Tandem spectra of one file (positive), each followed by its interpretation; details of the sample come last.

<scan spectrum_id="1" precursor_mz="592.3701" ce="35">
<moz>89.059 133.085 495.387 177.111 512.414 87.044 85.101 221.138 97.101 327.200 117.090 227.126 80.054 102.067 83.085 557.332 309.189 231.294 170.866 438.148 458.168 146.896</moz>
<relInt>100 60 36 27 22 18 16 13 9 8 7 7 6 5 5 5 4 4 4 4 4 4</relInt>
<label>"C4H9O2+" "C6H13O3+" "C26H55O8+" "C8H17O4+" "" "C4H7O2+" "C6H13+" "C10H21O5+" "C7H13+" "C14H31O8+" "C6H13O2+" "C12H19O4+" "" "" "C6H11+" "C26H53O10S+" "C14H29O7+" "" "" "" "" ""</label>
</scan>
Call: [M+NH4]+ of C26H54O11S; a weak lead is CCCCCCCCCCCCOCCOCCOCCOCCOCCOCCOCCOS(=O)(=O)O or something close to it. Likely class: Organic sulfuric acids and derivatives. Estimated probability 0.55. The spectrum may be mixed. Eluted at 119 s.
Structure candidates for C26H54O11S [M+NH4]+, most likely first: 0.55 CCCCCCCCCCCCOCCOCCOCCOCCOCCOCCOCCOS(=O)(=O)O | 0.45 other

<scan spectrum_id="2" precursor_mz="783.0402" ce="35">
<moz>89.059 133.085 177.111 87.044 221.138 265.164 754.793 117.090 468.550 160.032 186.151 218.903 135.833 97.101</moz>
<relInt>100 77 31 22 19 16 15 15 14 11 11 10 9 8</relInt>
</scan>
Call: Unknown. Eluted at 125 s.

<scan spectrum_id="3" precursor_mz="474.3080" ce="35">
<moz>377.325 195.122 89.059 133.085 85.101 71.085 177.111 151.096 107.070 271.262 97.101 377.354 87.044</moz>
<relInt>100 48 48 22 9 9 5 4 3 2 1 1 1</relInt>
<label>"C21H45O5+" "C8H19O5+" "C4H9O2+" "C6H13O3+" "C6H13+" "C5H11+" "C8H17O4+" "" "" "" "" "" ""</label>
</scan>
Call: [M+NH4]+ of C21H44O8S; a weak lead is CCCCCCCCCCCCCOCCOCCOCCOCCOS(=O)(=O)O or something close to it. Likely class: Organic sulfuric acids and derivatives. Estimated probability 0.63. Eluted at 111 s.
Structure candidates for C21H44O8S [M+NH4]+, most likely first: 0.63 CCCCCCCCCCCCCOCCOCCOCCOCCOS(=O)(=O)O | 0.37 other

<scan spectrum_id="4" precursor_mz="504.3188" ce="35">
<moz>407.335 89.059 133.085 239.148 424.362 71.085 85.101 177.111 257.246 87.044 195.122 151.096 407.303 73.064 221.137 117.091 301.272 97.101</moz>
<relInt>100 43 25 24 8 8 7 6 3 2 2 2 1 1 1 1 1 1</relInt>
<label>"C22H47O6+" "C4H9O2+" "C6H13O3+" "C10H23O6+" "" "C5H11+" "C6H13+" "C8H17O4+" "" "" "" "" "" "" "" "" "" ""</label>
</scan>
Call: [M+NH4]+ of C22H46O9S; probably C12-alkyl-5-ethoxy-sulfate, CCCCCCCCCCCCOCCOCCOCCOCCOCCOS(=O)(=O)O or a near isomer. Likely class: Organic sulfuric acids and derivatives. Estimated probability 0.74. Eluted at 114 s.
Structure candidates for C22H46O9S [M+NH4]+, most likely first: 0.74 C12-alkyl-5-ethoxy-sulfate, CCCCCCCCCCCCOCCOCCOCCOCCOCCOS(=O)(=O)O | 0.26 other

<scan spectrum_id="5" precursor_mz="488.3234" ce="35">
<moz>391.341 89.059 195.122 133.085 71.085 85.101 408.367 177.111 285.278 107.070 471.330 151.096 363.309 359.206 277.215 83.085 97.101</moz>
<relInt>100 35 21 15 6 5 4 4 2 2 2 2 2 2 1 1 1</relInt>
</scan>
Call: The ion is C22H50NO8S+. Eluted at 111 s.

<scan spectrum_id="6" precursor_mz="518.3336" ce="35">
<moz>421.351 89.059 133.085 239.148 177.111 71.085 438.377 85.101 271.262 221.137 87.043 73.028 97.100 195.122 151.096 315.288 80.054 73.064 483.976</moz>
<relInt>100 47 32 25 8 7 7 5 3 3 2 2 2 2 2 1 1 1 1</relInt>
<label>"C23H49O6+" "C4H9O2+" "C6H13O3+" "C10H23O6+" "C8H17O4+" "C5H11+" "" "C6H13+" "" "" "" "" "" "" "" "" "" "" ""</label>
</scan>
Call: [M+NH4]+ of C23H48O9S; a weak lead is CCCCCCCCCCCCCOCCOCCOCCOCCOCCOS(=O)(=O)O or something close to it. Likely class: Organic sulfuric acids and derivatives. Estimated probability 0.70. Eluted at 114 s.
Structure candidates for C23H48O9S [M+NH4]+, most likely first: 0.70 CCCCCCCCCCCCCOCCOCCOCCOCCOCCOS(=O)(=O)O | 0.30 other

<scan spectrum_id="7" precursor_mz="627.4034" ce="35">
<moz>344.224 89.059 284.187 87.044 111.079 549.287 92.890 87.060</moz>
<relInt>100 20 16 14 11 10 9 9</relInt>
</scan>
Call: Unassigned. Eluted at 111 s.

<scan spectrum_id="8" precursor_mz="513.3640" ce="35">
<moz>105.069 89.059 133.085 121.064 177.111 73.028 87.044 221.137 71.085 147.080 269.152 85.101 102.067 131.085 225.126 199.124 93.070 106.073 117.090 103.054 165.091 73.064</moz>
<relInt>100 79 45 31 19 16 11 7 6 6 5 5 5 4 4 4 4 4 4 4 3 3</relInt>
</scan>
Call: Candidate ion formulas, none certain: C24H54N2O7P+ 0.39. Eluted at 124 s.

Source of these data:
Sample origin: Homo sapiens
Mass spectrometer: Obitrap ID-X Tribrid
Study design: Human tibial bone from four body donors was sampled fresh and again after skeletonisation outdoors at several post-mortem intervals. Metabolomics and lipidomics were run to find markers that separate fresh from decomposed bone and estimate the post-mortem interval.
Time: 2-10 days (fresh, pre-placement)
Decomposition stage: Fresh
Method: HILIC, positive ESI, metabolomics
Material: tibial bone
Clinical group: deceased body donor
Title: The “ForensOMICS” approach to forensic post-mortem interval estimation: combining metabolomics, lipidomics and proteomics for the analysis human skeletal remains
